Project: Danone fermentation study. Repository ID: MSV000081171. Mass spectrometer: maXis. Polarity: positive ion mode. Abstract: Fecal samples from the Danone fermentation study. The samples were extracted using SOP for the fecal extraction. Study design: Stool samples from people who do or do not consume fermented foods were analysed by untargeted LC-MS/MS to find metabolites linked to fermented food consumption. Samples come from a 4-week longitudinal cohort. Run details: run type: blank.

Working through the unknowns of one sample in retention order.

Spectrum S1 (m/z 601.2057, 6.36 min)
89.061[0.9]  97.098[0.7]
121.065[0.8][C8H9O+]  133.088[3.9]
144.081[0.9]  146.090[0.7]
155.097[0.9]  157.027[0.9]
177.113[0.8]  221.151[0.7][C12H22NaO2+]
233.077[9.5][C11H14NaO4+]  234.082[1.3]
276.159[1.2]  319.226[1.1]
337.105[0.9]  367.753[0.7]
381.094[12.0][C19H18NaO7+]  382.102[1.3]
407.203[0.9]  419.223[0.9][C27H31O4+]
479.167[8.7][C25H28NaO8+]  480.180[2.6]
563.330[0.8]  563.870[1.9]
591.375[0.8]  598.469[0.8]
599.338[0.9]  601.206[100.0][C32H34NaO10+ (precursor)]
Assignment: Best ion formula, uncertain: C32H34NaO10+. A better scan would help confirm this. Confidence 0.71.

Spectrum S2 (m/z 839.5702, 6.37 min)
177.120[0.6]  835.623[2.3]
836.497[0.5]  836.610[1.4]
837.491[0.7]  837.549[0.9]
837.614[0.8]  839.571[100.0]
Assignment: Best ion formula, uncertain: C41H84NaO15+. This ion alone may not settle the call.

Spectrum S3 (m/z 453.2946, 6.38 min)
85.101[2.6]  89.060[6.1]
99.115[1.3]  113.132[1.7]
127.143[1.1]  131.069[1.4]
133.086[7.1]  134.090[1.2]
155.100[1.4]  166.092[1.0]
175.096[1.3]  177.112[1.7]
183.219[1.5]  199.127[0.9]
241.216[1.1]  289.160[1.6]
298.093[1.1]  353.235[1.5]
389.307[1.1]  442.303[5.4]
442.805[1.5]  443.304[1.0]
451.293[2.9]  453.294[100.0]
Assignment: Small ions: 133.086 C6H13O3+, 113.132 C8H17+, 89.060 C4H9O2+, 85.101 C6H13+. Often a marker: 133.086 (polyethylene glycol unit), 89.060 (polyethylene glycol unit); isomers are possible. Formula: undetermined. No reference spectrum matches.
